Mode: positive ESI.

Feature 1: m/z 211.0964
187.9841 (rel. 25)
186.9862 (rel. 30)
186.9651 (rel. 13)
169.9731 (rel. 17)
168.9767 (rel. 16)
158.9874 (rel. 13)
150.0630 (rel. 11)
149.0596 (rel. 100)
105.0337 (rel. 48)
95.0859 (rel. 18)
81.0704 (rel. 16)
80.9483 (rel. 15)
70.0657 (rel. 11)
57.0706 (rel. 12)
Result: Small ions: 95.0859 C7H11+, 81.0704 C6H9+, 70.0657 C4H8N+, 57.0706 C4H9+. No formula scored well. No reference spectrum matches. It comes off at 4.0 min.

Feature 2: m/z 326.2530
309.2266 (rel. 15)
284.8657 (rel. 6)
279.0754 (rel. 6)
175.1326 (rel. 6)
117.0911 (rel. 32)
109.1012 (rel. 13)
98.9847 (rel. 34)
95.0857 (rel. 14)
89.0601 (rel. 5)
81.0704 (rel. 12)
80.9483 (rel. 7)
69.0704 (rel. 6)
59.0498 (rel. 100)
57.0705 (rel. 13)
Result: [M+NH4]+ of C15H32O6; a weak lead is PPG (5), CC(O)COC(C)COC(C)COC(C)COC(C)CO or something close to it. Class: Organooxygen compounds. It comes off at 4.1 min.
Annotated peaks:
57.0705 C4H9+
59.0498 C3H7O+
69.0704 C5H9+
81.0704 C6H9+
89.0601 C4H9O2+
95.0857 C7H11+
109.1012 C8H13+
117.0911 C6H13O2+
175.1326 C9H19O3+
309.2266 C15H33O6+ loss of NH3
Ranked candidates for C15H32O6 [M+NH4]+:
PPG (5), CC(O)COC(C)COC(C)COC(C)COC(C)CO (0.37)
OCCCOCCCOCCCOCCCOCCCO (0.22)
not listed (0.41)

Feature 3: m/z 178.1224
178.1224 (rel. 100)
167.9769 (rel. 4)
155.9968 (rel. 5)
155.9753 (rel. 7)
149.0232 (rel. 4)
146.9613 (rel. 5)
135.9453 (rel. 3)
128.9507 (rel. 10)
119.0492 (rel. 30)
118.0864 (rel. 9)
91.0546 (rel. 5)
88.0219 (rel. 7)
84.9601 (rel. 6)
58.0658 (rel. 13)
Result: Likely trimethyl(phenacyl)azanium, C[N+](C)(C)CC(=O)c1ccccc1 (C11H16NO, [M]+). It comes off at 4.1 min.

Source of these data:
Acquired on: Q Exactive
Method: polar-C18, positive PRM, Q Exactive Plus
Run type: blank
Study: Massive UTEP BB Pos PRM 04192019
MassIVE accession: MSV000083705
